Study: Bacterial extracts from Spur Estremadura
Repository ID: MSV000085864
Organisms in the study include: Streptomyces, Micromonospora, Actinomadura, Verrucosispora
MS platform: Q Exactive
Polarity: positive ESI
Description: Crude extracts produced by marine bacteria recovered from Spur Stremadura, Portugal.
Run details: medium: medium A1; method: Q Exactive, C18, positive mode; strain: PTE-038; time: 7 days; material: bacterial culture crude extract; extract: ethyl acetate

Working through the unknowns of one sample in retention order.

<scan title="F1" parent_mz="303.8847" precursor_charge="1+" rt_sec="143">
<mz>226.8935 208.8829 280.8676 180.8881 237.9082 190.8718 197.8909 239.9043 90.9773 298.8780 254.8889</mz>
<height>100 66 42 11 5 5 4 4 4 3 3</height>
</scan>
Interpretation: Likely inorganic or metal-containing ion.

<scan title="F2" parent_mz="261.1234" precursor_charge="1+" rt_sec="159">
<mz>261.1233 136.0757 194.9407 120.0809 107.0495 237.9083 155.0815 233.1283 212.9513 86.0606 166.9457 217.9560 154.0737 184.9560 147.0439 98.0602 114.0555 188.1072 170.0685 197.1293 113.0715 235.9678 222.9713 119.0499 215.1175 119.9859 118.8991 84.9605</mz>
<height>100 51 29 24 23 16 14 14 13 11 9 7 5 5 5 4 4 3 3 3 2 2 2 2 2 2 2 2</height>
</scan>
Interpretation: [M+H]+ of C14H16N2O3; a weak lead is cyclo(tyrosyl-prolyl), O=C1NC(Cc2ccc(O)cc2)C(=O)N2CCCC12 or something close to it.
Annotated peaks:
- 86.0606 C4H8NO+
- 98.0602 C5H8NO+
- 107.0495 C7H7O+
- 113.0715 C5H9N2O+
- 114.0555 C5H8NO2+
- 120.0809 C8H10N+
- 136.0757 C8H10NO+
- 147.0439 C9H7O2+
- 154.0737 C7H10N2O2+•
- 155.0815 C7H11N2O2+
- 188.1072 C12H14NO+ (loss of C2H3NO2)
- 233.1283 C13H17N2O2+ (loss of CO)
- 261.1233 C14H17N2O3+ (precursor)
Ranked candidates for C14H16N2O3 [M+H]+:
- cyclo(tyrosyl-prolyl), O=C1NC(Cc2ccc(O)cc2)C(=O)N2CCCC12 (0.65)
- O=C1NC2CCCN(C2=O)C1Cc1ccc(O)cc1 (0.04)
- not listed (0.31)

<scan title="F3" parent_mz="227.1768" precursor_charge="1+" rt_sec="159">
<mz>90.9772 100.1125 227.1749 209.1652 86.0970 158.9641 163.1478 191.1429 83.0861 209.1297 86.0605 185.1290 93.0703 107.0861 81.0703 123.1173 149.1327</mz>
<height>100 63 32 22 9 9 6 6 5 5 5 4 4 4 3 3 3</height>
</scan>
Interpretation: Tentative composition C12H23N2O2+. This scan alone may not settle the call.

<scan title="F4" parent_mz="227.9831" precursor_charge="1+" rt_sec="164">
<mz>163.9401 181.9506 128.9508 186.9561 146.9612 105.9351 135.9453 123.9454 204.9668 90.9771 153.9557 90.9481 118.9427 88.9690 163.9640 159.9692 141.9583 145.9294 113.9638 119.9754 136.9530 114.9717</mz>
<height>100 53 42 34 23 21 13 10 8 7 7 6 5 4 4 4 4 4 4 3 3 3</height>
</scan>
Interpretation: Likely inorganic or metal-containing ion.

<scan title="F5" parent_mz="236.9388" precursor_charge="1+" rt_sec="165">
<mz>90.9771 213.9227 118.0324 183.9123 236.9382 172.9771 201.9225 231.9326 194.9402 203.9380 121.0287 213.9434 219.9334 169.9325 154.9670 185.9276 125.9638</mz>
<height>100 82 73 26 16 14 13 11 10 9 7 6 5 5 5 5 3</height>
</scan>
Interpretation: Likely inorganic or metal-containing ion.

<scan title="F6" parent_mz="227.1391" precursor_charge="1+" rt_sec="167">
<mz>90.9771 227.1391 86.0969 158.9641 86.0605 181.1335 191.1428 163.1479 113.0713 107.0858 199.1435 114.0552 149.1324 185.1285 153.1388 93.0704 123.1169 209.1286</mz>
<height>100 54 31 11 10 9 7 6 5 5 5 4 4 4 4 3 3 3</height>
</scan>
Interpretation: Likely formula C11H18N2O3 ([M+H]+, ion C11H19N2O3+). Some main peaks are unassigned, so the spectrum may be mixed.

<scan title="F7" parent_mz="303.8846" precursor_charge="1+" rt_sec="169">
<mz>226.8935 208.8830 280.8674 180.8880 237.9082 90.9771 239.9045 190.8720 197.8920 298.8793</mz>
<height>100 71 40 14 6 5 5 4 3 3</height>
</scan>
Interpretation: Likely inorganic or metal-containing ion.

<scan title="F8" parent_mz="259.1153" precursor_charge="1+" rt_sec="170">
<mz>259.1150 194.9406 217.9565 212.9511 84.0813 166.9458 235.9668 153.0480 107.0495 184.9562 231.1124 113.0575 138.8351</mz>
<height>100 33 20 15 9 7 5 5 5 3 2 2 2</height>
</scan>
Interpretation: Likely inorganic or metal-containing ion.

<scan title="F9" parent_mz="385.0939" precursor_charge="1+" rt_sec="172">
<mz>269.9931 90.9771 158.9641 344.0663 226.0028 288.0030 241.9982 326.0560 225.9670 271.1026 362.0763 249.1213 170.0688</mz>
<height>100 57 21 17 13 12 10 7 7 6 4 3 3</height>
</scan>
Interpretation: Reads as iron adduct ion (FeC16H25O7+).

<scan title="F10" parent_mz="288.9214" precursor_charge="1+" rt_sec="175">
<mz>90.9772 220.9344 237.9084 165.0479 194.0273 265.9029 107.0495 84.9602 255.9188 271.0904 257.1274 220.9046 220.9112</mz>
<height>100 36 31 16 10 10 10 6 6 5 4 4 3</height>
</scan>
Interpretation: Likely inorganic or metal-containing ion.

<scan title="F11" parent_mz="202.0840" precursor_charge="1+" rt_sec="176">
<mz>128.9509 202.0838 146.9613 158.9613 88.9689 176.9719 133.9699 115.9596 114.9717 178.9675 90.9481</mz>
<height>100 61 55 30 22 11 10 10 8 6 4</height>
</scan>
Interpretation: Likely inorganic or metal-containing ion.

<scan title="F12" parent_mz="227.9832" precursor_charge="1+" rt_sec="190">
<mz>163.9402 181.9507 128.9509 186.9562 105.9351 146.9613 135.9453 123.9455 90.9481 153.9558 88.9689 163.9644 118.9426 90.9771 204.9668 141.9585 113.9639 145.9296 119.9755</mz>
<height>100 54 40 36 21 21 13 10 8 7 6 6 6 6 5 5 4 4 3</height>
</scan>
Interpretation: Likely inorganic or metal-containing ion.

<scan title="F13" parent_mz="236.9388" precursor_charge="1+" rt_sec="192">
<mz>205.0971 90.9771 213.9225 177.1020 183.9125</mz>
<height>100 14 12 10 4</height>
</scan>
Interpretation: Likely inorganic or metal-containing ion.

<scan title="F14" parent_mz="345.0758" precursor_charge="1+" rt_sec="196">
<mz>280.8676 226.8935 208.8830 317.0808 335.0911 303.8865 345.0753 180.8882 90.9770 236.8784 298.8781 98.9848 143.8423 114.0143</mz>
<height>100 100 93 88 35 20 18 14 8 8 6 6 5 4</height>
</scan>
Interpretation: Likely inorganic or metal-containing ion.

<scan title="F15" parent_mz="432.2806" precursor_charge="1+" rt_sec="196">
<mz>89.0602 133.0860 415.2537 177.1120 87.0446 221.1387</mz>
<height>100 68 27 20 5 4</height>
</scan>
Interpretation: Likely Nonaethylene glycol, OCCOCCOCCOCCOCCOCCOCCOCCOCCO (C18H38O10, [M+NH4]+).
Annotated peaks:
- 87.0446 C4H7O2+
- 89.0602 C4H9O2+ from *CCOCCO
- 133.0860 C6H13O3+ from *CCOCCOCCO
- 177.1120 C8H17O4+ from *CCOCCOCCOCCO
- 221.1387 C10H21O5+ from *CCOCCOCCOCCOCCO
- 415.2537 C18H39O10+ (loss of NH3)
Ranked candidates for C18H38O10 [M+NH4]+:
- Nonaethylene glycol, OCCOCCOCCOCCOCCOCCOCCOCCOCCO (0.88)
- not listed (0.12)

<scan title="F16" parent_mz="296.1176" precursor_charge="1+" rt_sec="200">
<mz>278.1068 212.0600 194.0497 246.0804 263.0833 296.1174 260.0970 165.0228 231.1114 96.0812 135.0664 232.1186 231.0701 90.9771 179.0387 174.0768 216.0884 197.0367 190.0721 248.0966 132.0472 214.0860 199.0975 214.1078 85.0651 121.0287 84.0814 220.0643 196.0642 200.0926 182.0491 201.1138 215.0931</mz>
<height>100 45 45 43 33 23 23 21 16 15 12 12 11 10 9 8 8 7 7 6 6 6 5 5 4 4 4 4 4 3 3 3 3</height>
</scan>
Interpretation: Tentative composition C12H18N5O2S+.
Annotated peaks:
- 85.0651 C5H9O+
- 96.0812 C6H10N+
- 121.0287 C7H5O2+
- 132.0472 C5H10NOS+
- 135.0664 C6H7N4+
- 165.0228 C6H5N4S+
- 174.0768 C8H8N5+
- 179.0387 C7H7N4S+
- 190.0721 C8H8N5O+
- 194.0497 C7H8N5S+
- 199.0975 C11H11N4+ (loss of CH7NO2S)
- 212.0600 C7H10N5OS+ (loss of C5H8O)
- 216.0884 C10H10N5O+ (loss of C2H8OS)
- 231.0701 C11H11N4S+ (loss of CH7NO2)
- 231.1114 C11H13N5O+•
- 232.1186 C11H14N5O+ (loss of CH4OS)
- 246.0804 C11H12N5S+ (loss of CH6O2)
- 248.0966 C11H14N5S+ (loss of CH4O2)
- 260.0970 C12H14N5S+ (loss of 2 H2O)
- 263.0833 C11H13N5OS+•
- 278.1068 C12H16N5OS+ (loss of H2O)
- 296.1174 C12H18N5O2S+ (precursor)
